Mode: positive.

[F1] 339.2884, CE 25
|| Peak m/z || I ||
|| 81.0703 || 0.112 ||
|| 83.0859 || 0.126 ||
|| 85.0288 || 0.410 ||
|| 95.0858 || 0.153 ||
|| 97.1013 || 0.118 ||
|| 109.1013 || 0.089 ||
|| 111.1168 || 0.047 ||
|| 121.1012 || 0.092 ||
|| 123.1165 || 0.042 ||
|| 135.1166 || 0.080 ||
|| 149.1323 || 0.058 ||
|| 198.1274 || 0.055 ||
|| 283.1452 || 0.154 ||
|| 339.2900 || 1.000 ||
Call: Composition C21H39O3+; not identified further. Confidence 0.97. RT = 89 s.
Annotated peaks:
- 81.0703: C6H9+
- 83.0859: C6H11+
- 85.0288: C4H5O2+
- 95.0858: C7H11+
- 97.1013: C7H13+
- 109.1013: C8H13+
- 111.1168: C8H15+
- 121.1012: C9H13+
- 123.1165: C9H15+
- 135.1166: C10H15+
- 149.1323: C11H17+
- 339.2900: C21H39O3+ precursor

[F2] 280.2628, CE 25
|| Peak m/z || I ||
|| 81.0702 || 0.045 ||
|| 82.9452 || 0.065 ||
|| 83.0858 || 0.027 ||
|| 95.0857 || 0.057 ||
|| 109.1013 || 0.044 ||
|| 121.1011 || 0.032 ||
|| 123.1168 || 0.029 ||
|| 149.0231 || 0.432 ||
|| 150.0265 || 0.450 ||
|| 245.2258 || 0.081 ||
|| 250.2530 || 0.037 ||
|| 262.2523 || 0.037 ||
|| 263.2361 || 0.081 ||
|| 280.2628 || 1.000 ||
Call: Composition C18H34NO+; not identified further. This scan alone may not settle the call. RT = 90 s

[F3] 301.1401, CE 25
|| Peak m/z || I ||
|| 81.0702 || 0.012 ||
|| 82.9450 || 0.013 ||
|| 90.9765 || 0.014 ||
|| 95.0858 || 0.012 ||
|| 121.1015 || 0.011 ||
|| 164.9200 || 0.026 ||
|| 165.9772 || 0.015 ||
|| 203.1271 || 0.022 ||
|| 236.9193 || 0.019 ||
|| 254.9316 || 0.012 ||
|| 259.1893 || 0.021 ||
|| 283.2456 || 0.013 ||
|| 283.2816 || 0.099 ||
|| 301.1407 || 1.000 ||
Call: Composition C16H22NaO4+; not identified further. Another ion of the same compound would help confirm this. RT = 91 s

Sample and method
Organism or sample type: Homo sapiens
Mass spectrometer: ABI Sciex 6600 TripleTOF
Sample metadata: genotype: circLARP2 knockout; material: Cultured cells; strain: PLC/PRF/5 (PLC) hepatocellular carcinoma cell line; chromatography: HILIC; ACQUITY UPLC BEH Amide (100 x 2.1mm,1.7um)
Project: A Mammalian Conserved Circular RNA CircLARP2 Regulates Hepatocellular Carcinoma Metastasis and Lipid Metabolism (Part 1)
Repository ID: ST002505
